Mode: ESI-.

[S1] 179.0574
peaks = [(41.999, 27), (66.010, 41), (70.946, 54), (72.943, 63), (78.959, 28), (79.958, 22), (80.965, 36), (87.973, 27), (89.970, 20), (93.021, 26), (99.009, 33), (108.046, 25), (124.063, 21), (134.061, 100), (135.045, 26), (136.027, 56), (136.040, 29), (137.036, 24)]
Fragments with one fitting formula: 108.046 C6H6NO-. Formula: undetermined. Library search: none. It comes off at 2.9 min. Energy setting: 30.

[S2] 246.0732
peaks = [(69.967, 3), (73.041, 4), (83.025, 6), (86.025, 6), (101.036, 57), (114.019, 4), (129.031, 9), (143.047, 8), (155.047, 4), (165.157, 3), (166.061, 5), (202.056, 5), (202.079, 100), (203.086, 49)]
Fragments with one fitting formula: 101.036 C3H5N2O2-, 86.025 C3H4NO2-, 83.025 C3H3N2O-. Formula: undetermined. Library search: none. It comes off at 3.0 min. Energy setting: 30.

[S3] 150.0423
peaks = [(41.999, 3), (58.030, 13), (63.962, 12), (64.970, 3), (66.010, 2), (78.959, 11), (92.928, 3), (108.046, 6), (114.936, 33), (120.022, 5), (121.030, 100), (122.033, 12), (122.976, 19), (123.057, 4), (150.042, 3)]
Fragments with one fitting formula: 108.046 C6H6NO-, 58.030 C2H4NO-. Formula: undetermined. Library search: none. It comes off at 3.0 min. Energy setting: 30.

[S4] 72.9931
peaks = [(44.499, 1), (44.998, 24, "CHO2- loss of CO"), (61.208, 1), (64.587, 1), (72.993, 100, "C2HO3- precursor")]
Composition C2HO3-; not identified further. A better scan would help confirm this. The spectrum may be mixed. It comes off at 3.0 min. Energy setting: 30.
Possible structures for C2H2O3 [M-H]- (probability): glyoxylate, O=CC(=O)O 0.17; something else 0.83

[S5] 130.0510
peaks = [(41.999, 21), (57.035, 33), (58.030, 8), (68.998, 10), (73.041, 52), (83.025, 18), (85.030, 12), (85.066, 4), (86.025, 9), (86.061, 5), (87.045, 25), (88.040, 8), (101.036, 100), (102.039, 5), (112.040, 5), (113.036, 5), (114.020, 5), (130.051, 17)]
Best ion formula, uncertain: C5H8NO3-. Much of the strong signal is not assigned to this ion. It comes off at 3.0 min. Energy setting: 30.

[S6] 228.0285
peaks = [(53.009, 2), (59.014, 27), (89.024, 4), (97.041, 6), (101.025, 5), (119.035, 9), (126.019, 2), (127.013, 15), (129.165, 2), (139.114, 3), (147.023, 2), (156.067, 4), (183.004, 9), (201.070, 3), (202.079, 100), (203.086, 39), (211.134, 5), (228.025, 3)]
Fragments with one fitting formula: 119.035 C4H7O4-, 97.041 C4H5N2O-, 59.014 C2H3O2-. Formula: undetermined. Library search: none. It comes off at 3.0 min. Energy setting: 30.

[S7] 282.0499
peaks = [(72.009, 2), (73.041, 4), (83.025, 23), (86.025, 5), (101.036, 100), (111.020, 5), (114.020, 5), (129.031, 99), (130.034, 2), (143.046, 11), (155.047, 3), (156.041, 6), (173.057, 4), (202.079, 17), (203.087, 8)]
Candidate ion formulas, none certain: C8H13ClN3O6- (score 0.56, explains 83%); C7H13N3O7P- (score 0.31, explains 83%). The first would be C8H13N3O6 as [M+Cl]-. Assuming C8H13ClN3O6-: main product ions: 173.057 C6H9N2O4-, 156.041 C5H6N3O3-, 143.046 C5H7N2O3-, 129.031 C4H5N2O3-, 114.020 C4H4NO3-, 111.020 C4H3N2O2-, 101.036 C3H5N2O2-, 86.025 C3H4NO2-, 83.025 C3H3N2O-. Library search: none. It comes off at 3.0 min. Energy setting: 30.

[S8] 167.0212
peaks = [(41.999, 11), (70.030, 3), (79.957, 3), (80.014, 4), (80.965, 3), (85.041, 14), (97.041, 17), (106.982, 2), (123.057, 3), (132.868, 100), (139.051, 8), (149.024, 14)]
Fragments with one fitting formula: 85.041 C3H5N2O-. Formula: undetermined. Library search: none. It comes off at 3.1 min. Energy setting: 30.

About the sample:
Acquired on: Thermo Orbitrap Exploris 120
Sample: run type: pooled QC; chromatography: HILIC; ACQUITY UPLC BEH Amide (150 x 2.1 mm, 1.7 μm); material: Tumor cells
Dataset: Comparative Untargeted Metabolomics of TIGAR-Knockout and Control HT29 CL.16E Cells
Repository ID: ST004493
